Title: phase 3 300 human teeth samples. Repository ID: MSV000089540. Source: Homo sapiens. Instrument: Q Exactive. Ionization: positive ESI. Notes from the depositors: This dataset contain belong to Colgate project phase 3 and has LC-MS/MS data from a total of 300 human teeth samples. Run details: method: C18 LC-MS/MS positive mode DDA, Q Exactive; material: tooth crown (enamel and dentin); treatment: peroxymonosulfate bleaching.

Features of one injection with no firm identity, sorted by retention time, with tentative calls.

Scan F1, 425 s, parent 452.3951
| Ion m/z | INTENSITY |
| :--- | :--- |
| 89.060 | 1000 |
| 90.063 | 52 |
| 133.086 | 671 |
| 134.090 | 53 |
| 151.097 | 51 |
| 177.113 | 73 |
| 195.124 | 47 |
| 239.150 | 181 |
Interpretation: [M+NH4]+ of C24H50O6; probably CCCCCCCCCCCCCCOCCOCCOCCOCCOCCO or a near isomer. Class: Organooxygen compounds. Confidence 0.73.
Structure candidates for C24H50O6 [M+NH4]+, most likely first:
- CCCCCCCCCCCCCCOCCOCCOCCOCCOCCO 0.73
- other 0.27
Peaks:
- 239.150 C10H23O6+
- 195.124 C8H19O5+
- 151.097 C6H15O4+

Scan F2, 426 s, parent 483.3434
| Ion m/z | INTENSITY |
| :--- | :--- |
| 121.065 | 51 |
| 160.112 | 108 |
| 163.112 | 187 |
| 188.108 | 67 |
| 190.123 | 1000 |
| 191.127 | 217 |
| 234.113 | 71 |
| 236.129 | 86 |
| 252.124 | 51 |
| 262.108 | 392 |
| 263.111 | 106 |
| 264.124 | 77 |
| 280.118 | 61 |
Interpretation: Ion formula probably C26H47N2O6+. Another ion of the same compound would help confirm this. Confidence 0.74.
Peaks:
- 264.124 C14H18NO4+
- 262.108 C14H16NO4+
- 252.124 C13H18NO4+
- 236.129 C13H18NO3+
- 234.113 C13H16NO3+
- 190.123 C12H16NO+
- 188.108 C12H14NO+
- 163.112 C11H15O+
- 160.112 C11H14N+
- 121.065 C8H9O+

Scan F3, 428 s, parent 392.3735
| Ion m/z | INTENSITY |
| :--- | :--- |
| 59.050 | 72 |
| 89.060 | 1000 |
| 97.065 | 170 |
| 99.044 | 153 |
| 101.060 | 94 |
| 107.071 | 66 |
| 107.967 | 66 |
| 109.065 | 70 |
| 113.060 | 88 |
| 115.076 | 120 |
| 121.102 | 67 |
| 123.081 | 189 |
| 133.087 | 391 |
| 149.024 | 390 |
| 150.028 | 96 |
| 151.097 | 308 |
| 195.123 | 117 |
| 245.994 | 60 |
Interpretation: Tentatively 2-[2-(2-hexadecoxyethoxy)ethoxy]ethanol, CCCCCCCCCCCCCCCCOCCOCCOCCO or a related isomer (C22H46O4, [M+NH4]+). A better scan would help confirm this. Confidence 0.60.
Structure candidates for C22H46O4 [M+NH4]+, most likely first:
- 2-[2-(2-hexadecoxyethoxy)ethoxy]ethanol, CCCCCCCCCCCCCCCCOCCOCCOCCO 0.60
- other 0.40
Peaks:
- 151.097 C6H15O4+
- 121.102 C9H13+
- 115.076 C6H11O2+
- 113.060 C6H9O2+
- 109.065 C7H9O+
- 107.071 C4H11O3+
- 101.060 C5H9O2+
- 99.044 C5H7O2+
- 97.065 C6H9O+
- 59.050 C3H7O+

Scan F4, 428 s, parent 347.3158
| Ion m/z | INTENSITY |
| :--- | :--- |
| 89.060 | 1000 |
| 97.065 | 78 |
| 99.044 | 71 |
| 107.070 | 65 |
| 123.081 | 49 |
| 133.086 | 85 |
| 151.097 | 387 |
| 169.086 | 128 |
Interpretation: Tentatively 2-[2-(2-tetradecoxyethoxy)ethoxy]ethanol, CCCCCCCCCCCCCCOCCOCCOCCO or a related isomer (C20H42O4, [M+H]+). Class: Organooxygen compounds. Confidence 0.55.
Structure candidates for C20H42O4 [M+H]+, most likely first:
- 2-[2-(2-tetradecoxyethoxy)ethoxy]ethanol, CCCCCCCCCCCCCCOCCOCCOCCO 0.55
- other 0.45
Peaks:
- 151.097 C6H15O4+
- 107.070 C4H11O3+
- 99.044 C5H7O2+
- 97.065 C6H9O+

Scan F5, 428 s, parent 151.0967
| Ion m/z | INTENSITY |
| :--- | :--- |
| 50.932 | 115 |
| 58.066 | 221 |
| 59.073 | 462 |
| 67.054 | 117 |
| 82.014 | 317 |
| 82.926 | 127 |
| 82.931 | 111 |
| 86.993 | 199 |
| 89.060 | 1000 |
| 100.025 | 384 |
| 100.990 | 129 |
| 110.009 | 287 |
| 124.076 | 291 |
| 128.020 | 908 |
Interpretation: Likely Triethylene glycol, OCCOCCOCCO (C6H14O4, [M+H]+). Much of the strong signal is not assigned to this ion.

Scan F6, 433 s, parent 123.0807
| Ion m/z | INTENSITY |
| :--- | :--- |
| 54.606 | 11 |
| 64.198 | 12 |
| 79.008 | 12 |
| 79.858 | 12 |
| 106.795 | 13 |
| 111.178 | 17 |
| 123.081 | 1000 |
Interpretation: Ion formula C8H11O+; adduct and structure open. A better scan would help confirm this.

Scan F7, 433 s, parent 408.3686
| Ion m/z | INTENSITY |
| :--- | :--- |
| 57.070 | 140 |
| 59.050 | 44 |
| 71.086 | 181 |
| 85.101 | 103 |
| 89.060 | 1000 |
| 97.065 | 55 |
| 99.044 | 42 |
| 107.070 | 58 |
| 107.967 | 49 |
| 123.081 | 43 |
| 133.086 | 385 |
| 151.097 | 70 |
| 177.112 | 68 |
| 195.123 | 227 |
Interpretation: Tentatively 2-[2-[2-(2-tetradecoxyethoxy)ethoxy]ethoxy]ethanol, CCCCCCCCCCCCCCOCCOCCOCCOCCO or a related isomer (C22H46O5, [M+NH4]+). Class: Organooxygen compounds. Confidence 0.62.
Structure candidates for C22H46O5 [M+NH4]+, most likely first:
- 2-[2-[2-(2-tetradecoxyethoxy)ethoxy]ethoxy]ethanol, CCCCCCCCCCCCCCOCCOCCOCCOCCO 0.62
- other 0.38
Peaks:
- 195.123 C8H19O5+
- 151.097 C6H15O4+
- 107.070 C4H11O3+
- 99.044 C5H7O2+
- 97.065 C6H9O+
- 85.101 C6H13+
- 71.086 C5H11+
- 59.050 C3H7O+
- 57.070 C4H9+

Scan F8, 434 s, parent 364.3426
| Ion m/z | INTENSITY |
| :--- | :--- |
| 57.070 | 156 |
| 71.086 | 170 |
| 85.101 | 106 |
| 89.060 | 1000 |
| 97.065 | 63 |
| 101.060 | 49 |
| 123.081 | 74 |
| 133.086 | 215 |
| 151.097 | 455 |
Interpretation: Tentatively 2-[2-(2-tetradecoxyethoxy)ethoxy]ethanol, CCCCCCCCCCCCCCOCCOCCOCCO or a related isomer (C20H42O4, [M+NH4]+). Class: Organooxygen compounds. Confidence 0.62.
Structure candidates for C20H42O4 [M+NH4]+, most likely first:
- 2-[2-(2-tetradecoxyethoxy)ethoxy]ethanol, CCCCCCCCCCCCCCOCCOCCOCCO 0.62
- other 0.38
Peaks:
- 151.097 C6H15O4+
- 101.060 C5H9O2+
- 97.065 C6H9O+
- 85.101 C6H13+
- 71.086 C5H11+
- 57.070 C4H9+

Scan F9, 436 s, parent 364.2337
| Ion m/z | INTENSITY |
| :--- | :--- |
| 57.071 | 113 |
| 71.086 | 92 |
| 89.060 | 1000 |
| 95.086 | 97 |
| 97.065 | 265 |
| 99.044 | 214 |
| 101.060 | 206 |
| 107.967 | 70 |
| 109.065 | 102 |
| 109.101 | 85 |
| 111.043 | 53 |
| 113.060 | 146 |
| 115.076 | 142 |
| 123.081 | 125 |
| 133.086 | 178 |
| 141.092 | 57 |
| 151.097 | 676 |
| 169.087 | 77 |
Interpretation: Ion formula probably C17H34NO7+. Confidence 0.90.
Peaks:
- 169.087 C9H13O3+
- 151.097 C6H15O4+
- 141.092 C8H13O2+
- 133.086 C6H13O3+
- 115.076 C6H11O2+
- 113.060 C6H9O2+
- 111.043 C6H7O2+
- 109.101 C8H13+
- 109.065 C7H9O+
- 101.060 C5H9O2+
- 99.044 C5H7O2+
- 97.065 C6H9O+
- 95.086 C7H11+
- 89.060 C4H9O2+
- 71.086 C5H11+
- 57.071 C4H9+

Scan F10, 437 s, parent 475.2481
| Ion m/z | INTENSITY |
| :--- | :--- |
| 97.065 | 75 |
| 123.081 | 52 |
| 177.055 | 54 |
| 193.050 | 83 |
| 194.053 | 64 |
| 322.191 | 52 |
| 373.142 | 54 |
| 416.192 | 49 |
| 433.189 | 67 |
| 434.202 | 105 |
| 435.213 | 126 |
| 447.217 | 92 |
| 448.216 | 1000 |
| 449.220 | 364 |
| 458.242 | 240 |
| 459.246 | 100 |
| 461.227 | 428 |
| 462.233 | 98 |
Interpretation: By mass alone: 97.065 C6H9O+. No formula scored well. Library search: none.

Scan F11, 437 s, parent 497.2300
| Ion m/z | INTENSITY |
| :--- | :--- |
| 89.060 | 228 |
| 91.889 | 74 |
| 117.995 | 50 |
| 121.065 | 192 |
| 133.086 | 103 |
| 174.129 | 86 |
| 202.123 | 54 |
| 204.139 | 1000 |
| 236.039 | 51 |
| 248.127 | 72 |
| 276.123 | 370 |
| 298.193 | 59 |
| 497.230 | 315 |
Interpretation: By mass alone: 174.129 C12H16N+, 133.086 C6H13O3+, 121.065 C8H9O+, 89.060 C4H9O2+. Often a marker: 89.060 (polyethylene glycol unit); isomers are possible. Formula candidates: C27H33N2O7+ (score 0.18, explains 81%). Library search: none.

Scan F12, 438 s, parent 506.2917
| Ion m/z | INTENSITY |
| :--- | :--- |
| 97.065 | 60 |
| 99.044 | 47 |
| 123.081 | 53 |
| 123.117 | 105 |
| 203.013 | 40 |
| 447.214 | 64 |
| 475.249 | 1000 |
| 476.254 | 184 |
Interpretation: By mass alone: 123.117 C9H15+, 97.065 C6H9O+. Formula candidates: C31H40NO5+ (score 0.39, explains 57%). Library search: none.

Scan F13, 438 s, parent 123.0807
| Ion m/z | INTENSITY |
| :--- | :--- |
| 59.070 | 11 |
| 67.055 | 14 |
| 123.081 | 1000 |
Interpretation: Ion formula C8H11O+; adduct and structure open. A better scan would help confirm this. Confidence 0.95.
Peaks:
- 67.055 C5H7+

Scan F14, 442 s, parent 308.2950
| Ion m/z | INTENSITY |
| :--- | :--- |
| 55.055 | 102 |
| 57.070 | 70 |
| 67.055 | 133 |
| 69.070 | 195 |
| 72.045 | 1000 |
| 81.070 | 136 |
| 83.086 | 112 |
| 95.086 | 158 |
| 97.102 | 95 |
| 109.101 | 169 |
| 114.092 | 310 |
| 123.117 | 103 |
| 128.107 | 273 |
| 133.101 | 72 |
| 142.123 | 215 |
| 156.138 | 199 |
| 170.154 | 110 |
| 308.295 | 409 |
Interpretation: A weak lead: FA 18:2 amide of dimethylamine, C20H37NO, [M+H]+. Confidence 0.59.
Peaks:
- 308.295 C20H38NO+ precursor
- 170.154 C10H20NO+
- 156.138 C9H18NO+
- 142.123 C8H16NO+
- 133.101 C10H13+
- 128.107 C7H14NO+
- 123.117 C9H15+
- 114.092 C6H12NO+
- 109.101 C8H13+
- 97.102 C7H13+
- 95.086 C7H11+
- 83.086 C6H11+
- 81.070 C6H9+
- 72.045 C3H6NO+
- 69.070 C5H9+
- 67.055 C5H7+
- 57.070 C4H9+
- 55.055 C4H7+

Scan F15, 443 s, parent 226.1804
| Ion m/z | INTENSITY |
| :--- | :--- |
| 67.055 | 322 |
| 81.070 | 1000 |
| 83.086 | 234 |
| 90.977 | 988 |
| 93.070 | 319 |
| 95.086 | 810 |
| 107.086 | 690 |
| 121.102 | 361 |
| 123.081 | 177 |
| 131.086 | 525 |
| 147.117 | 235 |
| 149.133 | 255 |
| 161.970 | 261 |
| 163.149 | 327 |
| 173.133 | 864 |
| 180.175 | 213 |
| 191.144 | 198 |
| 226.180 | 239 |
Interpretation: Ion formula C13H24NO2+; adduct and structure open. A better scan would help confirm this. Confidence 0.98.
Peaks:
- 226.180 C13H24NO2+ precursor
- 191.144 C13H19O+
- 180.175 C12H22N+
- 173.133 C13H17+
- 163.149 C12H19+
- 149.133 C11H17+
- 147.117 C11H15+
- 131.086 C10H11+
- 121.102 C9H13+
- 107.086 C8H11+
- 95.086 C7H11+
- 93.070 C7H9+
- 83.086 C6H11+
- 81.070 C6H9+
- 67.055 C5H7+

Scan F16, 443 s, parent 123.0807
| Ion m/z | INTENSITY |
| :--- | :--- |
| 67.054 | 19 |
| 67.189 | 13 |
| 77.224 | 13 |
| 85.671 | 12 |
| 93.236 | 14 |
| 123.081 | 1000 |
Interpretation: Ion formula C8H11O+; adduct and structure open. A better scan would help confirm this.

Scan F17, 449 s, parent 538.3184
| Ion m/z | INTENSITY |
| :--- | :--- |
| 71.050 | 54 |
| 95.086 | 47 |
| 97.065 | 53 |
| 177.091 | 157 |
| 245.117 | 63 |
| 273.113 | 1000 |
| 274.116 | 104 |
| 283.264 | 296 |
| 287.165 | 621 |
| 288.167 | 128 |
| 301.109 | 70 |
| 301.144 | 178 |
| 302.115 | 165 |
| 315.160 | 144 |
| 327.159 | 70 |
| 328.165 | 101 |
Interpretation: By mass alone: 97.065 C6H9O+, 71.050 C4H7O+. No formula scored well. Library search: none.

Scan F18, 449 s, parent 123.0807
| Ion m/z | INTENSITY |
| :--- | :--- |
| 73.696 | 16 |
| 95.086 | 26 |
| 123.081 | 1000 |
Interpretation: Ion C8H11O+, likely [M+H]+ of C8H10O; structure open. A better scan would help confirm this. Confidence 0.81.
Structure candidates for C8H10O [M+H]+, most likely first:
- 2,6-Xylenol, Cc1cccc(C)c1O 0.13
- 2,3-dimethylphenol, Cc1cccc(O)c1C 0.04
- 2,4-dimethylphenol, Cc1ccc(O)c(C)c1 0.04
- 3,4-Xylenol, Cc1ccc(O)cc1C 0.04
- 2-Methylbenzyl alcohol, Cc1ccccc1CO 0.04
- other 0.71
Peaks:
- 95.086 C7H11+

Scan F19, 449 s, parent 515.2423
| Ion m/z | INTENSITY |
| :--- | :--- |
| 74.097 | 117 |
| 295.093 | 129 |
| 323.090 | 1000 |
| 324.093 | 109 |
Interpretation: Ion formula probably C30H36NaO6+. Another ion of the same compound would help confirm this. Confidence 0.51.
Peaks:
- 323.090 C17H16NaO5+

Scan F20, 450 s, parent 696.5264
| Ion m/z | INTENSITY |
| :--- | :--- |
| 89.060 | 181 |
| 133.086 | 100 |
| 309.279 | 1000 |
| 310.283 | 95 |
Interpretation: Tentatively CCCCCCCCC=CCCCCCCCC(=O)OCCOCCOCCOCCOCCOCCOCCOCCOCCO or a related isomer (C36H70O11, [M+NH4]+). Class: Fatty Acyls. Confidence 0.65.
Structure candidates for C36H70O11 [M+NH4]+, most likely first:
- CCCCCCCCC=CCCCCCCCC(=O)OCCOCCOCCOCCOCCOCCOCCOCCOCCO 0.65
- other 0.35
Peaks:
- 309.279 C20H37O2+
- 133.086 C6H13O3+
- 89.060 C4H9O2+

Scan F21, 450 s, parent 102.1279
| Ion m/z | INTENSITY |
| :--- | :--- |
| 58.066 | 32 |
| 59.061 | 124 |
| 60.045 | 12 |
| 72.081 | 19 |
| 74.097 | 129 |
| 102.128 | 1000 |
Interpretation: Tentatively Triethylamine, CCN(CC)CC (C6H15N, [M+H]+). Class: Organonitrogen compounds. Confidence 0.61.
Structure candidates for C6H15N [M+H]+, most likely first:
- Triethylamine, CCN(CC)CC 0.61
- hexylamine, CCCCCCN 0.03
- other 0.36
Peaks:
- 102.128 C6H16N+ precursor
- 74.097 C4H12N+
- 72.081 C4H10N+
- 58.066 C3H8N+

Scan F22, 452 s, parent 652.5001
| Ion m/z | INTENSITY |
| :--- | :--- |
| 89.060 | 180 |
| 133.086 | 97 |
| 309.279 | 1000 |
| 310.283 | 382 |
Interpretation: Tentatively CCCCCCCCC=CCCCCCCCC(=O)OCCOCCOCCOCCOCCOCCOCCOCCO or a related isomer (C34H66O10, [M+NH4]+). Class: Fatty Acyls. Confidence 0.59.
Structure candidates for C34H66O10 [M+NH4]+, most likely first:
- CCCCCCCCC=CCCCCCCCC(=O)OCCOCCOCCOCCOCCOCCOCCOCCO 0.59
- other 0.41
Peaks:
- 309.279 C20H37O2+

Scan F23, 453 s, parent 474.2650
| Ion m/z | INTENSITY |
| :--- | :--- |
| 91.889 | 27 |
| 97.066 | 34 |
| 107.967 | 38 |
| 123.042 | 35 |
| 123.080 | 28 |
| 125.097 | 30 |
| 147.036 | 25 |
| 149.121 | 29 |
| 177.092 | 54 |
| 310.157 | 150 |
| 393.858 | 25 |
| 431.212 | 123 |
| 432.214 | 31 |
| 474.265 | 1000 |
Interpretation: By mass alone: 125.097 C8H13O+, 97.066 C6H9O+. No formula scored well. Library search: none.

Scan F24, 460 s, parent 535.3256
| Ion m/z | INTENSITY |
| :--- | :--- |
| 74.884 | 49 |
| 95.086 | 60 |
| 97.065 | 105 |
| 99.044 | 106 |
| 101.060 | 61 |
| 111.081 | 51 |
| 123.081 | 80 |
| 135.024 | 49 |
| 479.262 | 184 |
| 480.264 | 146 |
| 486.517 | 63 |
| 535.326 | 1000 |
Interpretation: Ion formula probably C28H48NaO8+. A better scan would help confirm this. Confidence 0.72.
Peaks:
- 535.326 C28H48NaO8+ precursor
- 479.262 C24H40NaO8+
- 111.081 C7H11O+
- 101.060 C5H9O2+
- 99.044 C5H7O2+
- 97.065 C6H9O+
- 95.086 C7H11+

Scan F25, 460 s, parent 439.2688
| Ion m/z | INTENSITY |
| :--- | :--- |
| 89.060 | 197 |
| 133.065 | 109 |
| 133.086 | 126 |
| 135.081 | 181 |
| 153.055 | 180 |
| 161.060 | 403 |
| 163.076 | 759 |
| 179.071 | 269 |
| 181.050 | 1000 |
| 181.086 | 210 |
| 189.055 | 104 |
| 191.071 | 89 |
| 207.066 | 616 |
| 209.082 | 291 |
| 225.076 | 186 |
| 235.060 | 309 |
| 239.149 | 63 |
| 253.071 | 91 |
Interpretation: Formula candidates: C24H39O7+ (score 0.56, explains 98%). If C24H39O7+: main product ions: 253.071 C12H13O6+, 239.149 C10H23O6+, 235.060 C12H11O5+, 225.076 C11H13O5+, 209.082 C11H13O4+, 207.066 C11H11O4+, 191.071 C11H11O3+, 189.055 C11H9O3+, 181.086 C10H13O3+, 181.050 C9H9O4+, 179.071 C10H11O3+, 163.076 C10H11O2+, 161.060 C10H9O2+, 153.055 C8H9O3+, 135.081 C9H11O+, 133.065 C9H9O+. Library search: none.
